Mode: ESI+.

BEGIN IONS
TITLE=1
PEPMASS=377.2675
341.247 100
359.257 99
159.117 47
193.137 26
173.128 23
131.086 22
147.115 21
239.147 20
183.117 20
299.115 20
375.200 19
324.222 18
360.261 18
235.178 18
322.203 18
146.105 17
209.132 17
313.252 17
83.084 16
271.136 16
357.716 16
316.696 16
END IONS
The ion is C23H37O4+. Much of the strong signal is not assigned to this ion. Retention time: 4.5 min.

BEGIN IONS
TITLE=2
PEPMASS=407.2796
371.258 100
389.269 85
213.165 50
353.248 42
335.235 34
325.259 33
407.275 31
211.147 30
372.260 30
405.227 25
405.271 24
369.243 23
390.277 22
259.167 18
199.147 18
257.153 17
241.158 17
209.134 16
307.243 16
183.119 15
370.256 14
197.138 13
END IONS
Likely formula C24H38O5 ([M+H]+, ion C24H39O5+). Retention time: 4.5 min.

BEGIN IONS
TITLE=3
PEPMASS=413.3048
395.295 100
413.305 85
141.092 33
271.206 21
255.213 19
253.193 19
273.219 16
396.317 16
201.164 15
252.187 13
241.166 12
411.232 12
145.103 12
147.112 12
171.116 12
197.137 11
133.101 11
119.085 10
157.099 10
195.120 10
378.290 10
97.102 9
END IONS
The ion is C27H41O3+. Retention time: 4.5 min.

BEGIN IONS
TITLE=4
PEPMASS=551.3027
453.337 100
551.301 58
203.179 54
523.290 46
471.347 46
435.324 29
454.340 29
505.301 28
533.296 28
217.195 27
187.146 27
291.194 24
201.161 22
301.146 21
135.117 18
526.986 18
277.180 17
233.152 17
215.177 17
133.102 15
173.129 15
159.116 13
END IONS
Tentative composition C30H47O7S+. This scan alone may not settle the call. Retention time: 4.5 min.

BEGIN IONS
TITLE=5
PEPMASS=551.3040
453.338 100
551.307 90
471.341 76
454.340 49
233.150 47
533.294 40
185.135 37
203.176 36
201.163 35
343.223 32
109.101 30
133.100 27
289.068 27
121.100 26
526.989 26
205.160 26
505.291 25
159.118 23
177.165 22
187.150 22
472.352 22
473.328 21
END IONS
Tentative composition C30H47O7S+. This scan alone may not settle the call. Retention time: 4.5 min.

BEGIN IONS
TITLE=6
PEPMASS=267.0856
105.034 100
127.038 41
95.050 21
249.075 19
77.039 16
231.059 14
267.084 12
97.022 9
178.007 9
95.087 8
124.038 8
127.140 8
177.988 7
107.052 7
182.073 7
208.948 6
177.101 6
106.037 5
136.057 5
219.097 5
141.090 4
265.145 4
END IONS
Tentative composition C13H15O6+. Retention time: 4.5 min.

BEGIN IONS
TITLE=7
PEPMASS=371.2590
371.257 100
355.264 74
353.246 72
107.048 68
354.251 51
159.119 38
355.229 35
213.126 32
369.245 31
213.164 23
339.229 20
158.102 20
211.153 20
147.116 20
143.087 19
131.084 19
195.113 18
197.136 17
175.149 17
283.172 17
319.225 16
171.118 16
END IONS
Tentative composition C24H35O3+. This scan alone may not settle the call. Retention time: 4.6 min.

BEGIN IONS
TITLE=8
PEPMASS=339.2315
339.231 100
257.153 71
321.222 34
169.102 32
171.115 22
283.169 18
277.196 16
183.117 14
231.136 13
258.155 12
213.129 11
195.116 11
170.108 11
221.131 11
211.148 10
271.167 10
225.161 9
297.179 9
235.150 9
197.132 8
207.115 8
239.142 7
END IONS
Tentative composition C23H31O2+. This scan alone may not settle the call. Retention time: 4.6 min.

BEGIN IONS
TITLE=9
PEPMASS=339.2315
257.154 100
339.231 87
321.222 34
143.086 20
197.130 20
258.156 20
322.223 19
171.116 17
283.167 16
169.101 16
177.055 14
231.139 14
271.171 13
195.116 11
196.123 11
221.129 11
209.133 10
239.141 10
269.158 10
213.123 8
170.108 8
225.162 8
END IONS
Tentative composition C23H31O2+. This scan alone may not settle the call. Retention time: 4.6 min.

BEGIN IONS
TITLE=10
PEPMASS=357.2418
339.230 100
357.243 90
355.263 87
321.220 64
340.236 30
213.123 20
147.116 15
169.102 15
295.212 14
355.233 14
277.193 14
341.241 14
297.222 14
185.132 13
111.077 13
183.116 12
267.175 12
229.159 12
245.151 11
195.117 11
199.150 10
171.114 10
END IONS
The ion is C23H33O3+. Retention time: 4.6 min.

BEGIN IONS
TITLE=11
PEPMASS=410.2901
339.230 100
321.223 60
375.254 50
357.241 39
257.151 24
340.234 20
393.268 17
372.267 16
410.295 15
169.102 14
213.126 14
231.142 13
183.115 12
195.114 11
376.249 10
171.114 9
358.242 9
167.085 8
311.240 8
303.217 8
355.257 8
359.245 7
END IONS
Likely formula C23H36O5 ([M+NH4]+, ion C23H40NO5+). Retention time: 4.6 min.

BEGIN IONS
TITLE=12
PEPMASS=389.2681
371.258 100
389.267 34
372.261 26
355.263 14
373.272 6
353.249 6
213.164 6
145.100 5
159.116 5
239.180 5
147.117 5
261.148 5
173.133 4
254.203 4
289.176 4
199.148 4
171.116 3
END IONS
The ion is C24H37O4+. Retention time: 4.6 min.

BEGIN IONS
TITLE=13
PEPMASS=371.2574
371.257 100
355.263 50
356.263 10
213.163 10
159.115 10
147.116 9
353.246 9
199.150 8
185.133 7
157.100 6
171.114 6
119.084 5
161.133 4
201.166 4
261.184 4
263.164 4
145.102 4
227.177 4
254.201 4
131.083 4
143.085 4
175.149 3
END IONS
The ion is C24H35O3+. Retention time: 4.6 min.

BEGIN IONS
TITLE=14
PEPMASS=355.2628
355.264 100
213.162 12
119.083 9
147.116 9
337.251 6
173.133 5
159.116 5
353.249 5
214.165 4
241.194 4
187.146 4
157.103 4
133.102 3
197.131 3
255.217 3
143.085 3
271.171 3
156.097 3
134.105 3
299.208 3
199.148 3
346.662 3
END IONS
The ion is C24H35O2+. May be an in-source fragment. Retention time: 4.7 min.

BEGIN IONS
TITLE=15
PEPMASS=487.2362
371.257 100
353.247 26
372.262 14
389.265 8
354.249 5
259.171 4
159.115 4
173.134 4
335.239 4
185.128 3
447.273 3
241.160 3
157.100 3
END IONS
Tentative composition C24H39O8S+. This scan alone may not settle the call. Much of the strong signal is not assigned to this ion. Retention time: 4.7 min.

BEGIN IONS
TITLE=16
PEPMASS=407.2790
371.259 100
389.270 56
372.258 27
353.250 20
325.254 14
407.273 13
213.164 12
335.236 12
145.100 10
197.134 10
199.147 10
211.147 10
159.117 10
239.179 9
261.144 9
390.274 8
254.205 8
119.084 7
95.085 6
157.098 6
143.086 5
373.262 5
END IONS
The ion is C24H39O5+. This scan alone may not settle the call. Retention time: 4.7 min.

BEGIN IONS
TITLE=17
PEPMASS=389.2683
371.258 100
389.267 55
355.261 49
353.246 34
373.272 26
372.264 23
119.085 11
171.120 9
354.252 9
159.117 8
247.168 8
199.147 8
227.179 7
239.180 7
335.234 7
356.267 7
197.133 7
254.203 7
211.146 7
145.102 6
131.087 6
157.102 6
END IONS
The ion is C24H37O4+. Retention time: 4.7 min.

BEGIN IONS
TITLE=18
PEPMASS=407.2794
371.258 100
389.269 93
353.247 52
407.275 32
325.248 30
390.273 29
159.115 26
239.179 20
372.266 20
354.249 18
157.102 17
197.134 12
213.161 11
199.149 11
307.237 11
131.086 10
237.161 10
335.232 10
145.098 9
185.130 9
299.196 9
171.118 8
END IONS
Likely formula C24H38O5 ([M+H]+, ion C24H39O5+). This scan alone may not settle the call. (p = 0.77). Retention time: 4.7 min.
Peak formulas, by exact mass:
  m/z 131.086 C10H11+
  m/z 159.115 C12H15+
  m/z 353.247 C24H33O2+ loss of 3 H2O
  m/z 371.258 C24H35O3+ loss of 2 H2O
  m/z 389.269 C24H37O4+ loss of H2O
  m/z 407.275 C24H39O5+ precursor

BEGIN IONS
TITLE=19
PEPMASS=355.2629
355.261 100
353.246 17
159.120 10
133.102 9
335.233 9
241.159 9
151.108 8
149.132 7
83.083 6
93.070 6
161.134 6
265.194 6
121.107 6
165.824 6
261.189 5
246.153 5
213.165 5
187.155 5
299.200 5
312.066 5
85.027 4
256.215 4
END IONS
Tentative composition C24H35O2+. May be an in-source fragment. Retention time: 4.7 min.

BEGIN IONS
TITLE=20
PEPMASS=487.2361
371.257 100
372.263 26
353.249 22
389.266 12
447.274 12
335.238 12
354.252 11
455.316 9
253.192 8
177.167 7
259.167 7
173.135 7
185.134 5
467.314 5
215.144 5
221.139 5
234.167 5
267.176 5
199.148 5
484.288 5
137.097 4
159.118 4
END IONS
Tentative composition C24H39O8S+. Much of the strong signal is not assigned to this ion. Retention time: 4.7 min.

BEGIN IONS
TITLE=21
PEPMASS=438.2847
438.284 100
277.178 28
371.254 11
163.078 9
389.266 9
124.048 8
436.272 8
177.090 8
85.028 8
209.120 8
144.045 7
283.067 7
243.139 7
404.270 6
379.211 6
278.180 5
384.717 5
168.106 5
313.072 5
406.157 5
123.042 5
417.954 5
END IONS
Tentative composition C24H40NO6+. Retention time: 4.7 min.

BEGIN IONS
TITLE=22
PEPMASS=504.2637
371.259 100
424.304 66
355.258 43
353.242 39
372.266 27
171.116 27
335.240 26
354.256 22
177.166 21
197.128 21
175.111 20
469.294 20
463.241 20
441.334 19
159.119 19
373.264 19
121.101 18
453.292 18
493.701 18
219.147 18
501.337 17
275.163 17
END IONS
Tentative composition C24H42NO8S+. This scan alone may not settle the call. Retention time: 4.7 min.

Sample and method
Organism or sample type: Mus musculus
Instrument: maXis
Preparation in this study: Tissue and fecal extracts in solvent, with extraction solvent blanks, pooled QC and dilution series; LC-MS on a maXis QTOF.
Study: CalTech murine model autism study
Tags: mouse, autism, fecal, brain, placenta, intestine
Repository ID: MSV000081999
